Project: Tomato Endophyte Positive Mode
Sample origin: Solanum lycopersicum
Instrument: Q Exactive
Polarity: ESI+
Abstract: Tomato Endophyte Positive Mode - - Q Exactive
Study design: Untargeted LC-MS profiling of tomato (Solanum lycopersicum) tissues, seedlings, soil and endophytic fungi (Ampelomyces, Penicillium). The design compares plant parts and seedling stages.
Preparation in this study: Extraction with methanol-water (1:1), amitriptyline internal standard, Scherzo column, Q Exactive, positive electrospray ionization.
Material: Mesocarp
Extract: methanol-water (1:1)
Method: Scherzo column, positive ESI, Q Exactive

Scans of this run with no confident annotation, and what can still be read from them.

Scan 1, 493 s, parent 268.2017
productMz:81.0449 | y:43 | id:C4H5N2+; productMz:95.0604 | y:13 | id:C5H7N2+; productMz:107.0604 | y:20 | id:C6H7N2+; productMz:109.1012 | y:3; productMz:124.0870 | y:30 | id:C6H10N3+; productMz:125.0710 | y:39 | id:C6H9N2O+; productMz:142.0976 | y:22 | id:C6H12N3O+; productMz:250.1914 | y:100 | id:C14H24N3O+; productMz:268.2018 | y:51 | id:C14H26N3O2+ (precursor)
[M+H]+ of C14H25N3O2; best candidate, uncertain: CCCCCCCC(=O)NC(CO)Cc1cnc[nH]1. Class: Fatty Acyls.
Possible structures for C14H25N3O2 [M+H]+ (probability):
  0.64 CCCCCCCC(=O)NC(CO)Cc1cnc[nH]1
  0.36 other

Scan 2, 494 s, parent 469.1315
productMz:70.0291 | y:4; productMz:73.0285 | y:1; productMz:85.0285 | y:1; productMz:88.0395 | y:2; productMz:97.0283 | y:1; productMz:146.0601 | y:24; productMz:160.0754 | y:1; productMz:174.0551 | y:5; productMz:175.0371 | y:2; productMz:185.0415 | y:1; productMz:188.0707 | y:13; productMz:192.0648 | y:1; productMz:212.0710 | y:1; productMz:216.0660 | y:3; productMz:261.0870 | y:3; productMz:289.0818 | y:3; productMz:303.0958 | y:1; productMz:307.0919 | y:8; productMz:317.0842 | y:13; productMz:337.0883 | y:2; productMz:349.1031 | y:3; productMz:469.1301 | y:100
Composition C19H26NaO12+; not identified further.

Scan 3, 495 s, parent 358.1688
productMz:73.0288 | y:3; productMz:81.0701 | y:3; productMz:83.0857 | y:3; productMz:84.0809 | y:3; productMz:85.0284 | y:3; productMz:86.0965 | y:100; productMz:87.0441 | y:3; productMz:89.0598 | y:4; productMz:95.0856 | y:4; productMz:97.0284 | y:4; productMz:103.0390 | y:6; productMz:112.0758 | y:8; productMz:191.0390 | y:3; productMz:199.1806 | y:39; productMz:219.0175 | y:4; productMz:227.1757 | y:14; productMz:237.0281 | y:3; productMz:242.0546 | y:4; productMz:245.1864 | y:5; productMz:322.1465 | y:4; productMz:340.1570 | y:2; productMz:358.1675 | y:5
Low-mass fragments fit 112.0758 C6H10NO+, 103.0390 C4H7O3+, 86.0965 C5H12N+. Often a marker: 86.0965 (leucine or isoleucine immonium); isomers are possible. No confident formula. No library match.

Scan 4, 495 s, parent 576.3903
productMz:73.0286 | y:1; productMz:81.0699 | y:1; productMz:84.0809 | y:22 | id:C5H10N+; productMz:85.0286 | y:2; productMz:91.0391 | y:3 | id:C3H7O3+; productMz:93.0700 | y:1; productMz:95.0855 | y:2; productMz:97.0284 | y:2; productMz:105.0699 | y:2; productMz:107.0855 | y:2; productMz:112.0758 | y:55 | id:C6H10NO+; productMz:121.1012 | y:1; productMz:124.1122 | y:5 | id:C8H14N+; productMz:131.0856 | y:2; productMz:140.1070 | y:2 | id:C8H14NO+; productMz:145.1010 | y:2; productMz:147.1169 | y:3 | id:C11H15+; productMz:159.1171 | y:2; productMz:161.1326 | y:7 | id:C12H17+; productMz:255.2106 | y:5 | id:C19H27+; productMz:558.3430 | y:2; productMz:576.3915 | y:100 | id:C33H54NO7+ (precursor)
C33H54NO7+; most likely C33H53NO7 as [M+H]+. No structure assigned.

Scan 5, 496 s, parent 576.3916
productMz:70.0654 | y:2; productMz:84.0809 | y:20 | id:C5H10N+; productMz:85.0286 | y:2 | id:C4H5O2+; productMz:91.0390 | y:2 | id:C3H7O3+; productMz:93.0701 | y:1; productMz:95.0857 | y:1; productMz:97.0285 | y:2; productMz:105.0700 | y:2; productMz:107.0857 | y:2; productMz:112.0757 | y:48 | id:C6H10NO+; productMz:121.1014 | y:2; productMz:124.1122 | y:5 | id:C8H14N+; productMz:131.0856 | y:1; productMz:133.1014 | y:1; productMz:140.1068 | y:2; productMz:145.1009 | y:1; productMz:147.1167 | y:3 | id:C11H15+; productMz:159.1168 | y:2; productMz:161.1325 | y:6 | id:C12H17+; productMz:255.2109 | y:5 | id:C19H27+; productMz:558.3541 | y:1; productMz:576.3915 | y:100 | id:C33H54NO7+ (precursor)
Best ion formula, uncertain: C33H54NO7+.

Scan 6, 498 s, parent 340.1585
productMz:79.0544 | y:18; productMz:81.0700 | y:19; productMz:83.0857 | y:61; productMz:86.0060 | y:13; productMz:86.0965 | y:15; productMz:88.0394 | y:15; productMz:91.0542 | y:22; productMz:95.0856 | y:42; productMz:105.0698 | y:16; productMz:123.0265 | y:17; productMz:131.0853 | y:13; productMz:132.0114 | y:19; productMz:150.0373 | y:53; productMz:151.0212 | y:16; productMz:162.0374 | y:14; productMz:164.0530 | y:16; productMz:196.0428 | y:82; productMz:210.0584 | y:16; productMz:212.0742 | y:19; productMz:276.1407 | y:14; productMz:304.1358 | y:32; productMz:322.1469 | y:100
Ranked ion formulas (unconfirmed): C17H26NO4S+, score 0.83. If right, neutral C17H25NO4S, [M+H]+. Under C17H26NO4S+: fragment formulas: 322.1469 C17H24NO3S+, 304.1358 C17H22NO2S+, 276.1407 C16H22NOS+, 212.0742 C10H14NO2S+, 210.0584 C10H12NO2S+, 196.0428 C9H10NO2S+, 164.0530 C9H10NS+, 162.0374 C9H8NS+, 151.0212 C8H7OS+, 150.0373 C8H8NS+, 132.0114 C4H6NO2S+, 131.0853 C10H11+, 123.0265 C7H7S+, 105.0698 C8H9+, 95.0856 C7H11+, 91.0542 C7H7+, 88.0394 C3H6NO2+, 86.0965 C5H12N+, 86.0060 C3H4NS+, 83.0857 C6H11+, 81.0700 C6H9+, 79.0544 C6H7+. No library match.

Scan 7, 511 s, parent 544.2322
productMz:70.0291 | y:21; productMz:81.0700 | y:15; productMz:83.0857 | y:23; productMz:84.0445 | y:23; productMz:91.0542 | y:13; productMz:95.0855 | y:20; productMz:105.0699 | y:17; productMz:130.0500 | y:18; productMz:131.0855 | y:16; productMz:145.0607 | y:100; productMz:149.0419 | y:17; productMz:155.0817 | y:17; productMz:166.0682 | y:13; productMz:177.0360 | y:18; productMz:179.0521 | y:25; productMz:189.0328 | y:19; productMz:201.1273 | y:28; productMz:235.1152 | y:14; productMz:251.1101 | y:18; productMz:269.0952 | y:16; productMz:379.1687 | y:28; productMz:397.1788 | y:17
Low-mass fragments fit 155.0817 C7H11N2O2+, 145.0607 C5H9N2O3+, 131.0855 C10H11+, 130.0500 C5H8NO3+, 105.0699 C8H9+, 95.0855 C7H11+, 91.0542 C7H7+, 84.0445 C4H6NO+, 83.0857 C6H11+, 81.0700 C6H9+, 70.0291 C3H4NO+. Often a marker: 84.0445 (glutamate or glutamine fragment); isomers are possible. Ranked ion formulas (unconfirmed): C24H38N3O9S+, score 0.25. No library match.

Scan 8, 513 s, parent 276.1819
productMz:70.0654 | y:21 | id:C4H8N+; productMz:71.0494 | y:28 | id:C4H7O+; productMz:86.0059 | y:6; productMz:88.0757 | y:10 | id:C4H10NO+; productMz:93.0699 | y:7 | id:C7H9+; productMz:94.0651 | y:11 | id:C6H8N+; productMz:95.0604 | y:70; productMz:97.0107 | y:7; productMz:97.1012 | y:12 | id:C7H13+; productMz:117.0546 | y:7 | id:C5H9O3+; productMz:132.0114 | y:8; productMz:134.0812 | y:79 | id:C5H12NO3+; productMz:138.1277 | y:18 | id:C9H16N+; productMz:150.1278 | y:23 | id:C10H16N+; productMz:154.1228 | y:8 | id:C9H16NO+; productMz:162.1026 | y:8; productMz:212.1104 | y:12; productMz:212.1646 | y:11 | id:C12H22NO2+; productMz:230.1205 | y:8; productMz:232.1809 | y:100; productMz:258.1697 | y:21 | id:C13H24NO4+; productMz:276.1796 | y:28 | id:C13H26NO5+ (precursor)
C13H26NO5+; most likely C13H25NO5 as [M+H]+. No structure assigned. Class: Carboxylic acids and derivatives. This scan alone may not settle the call.
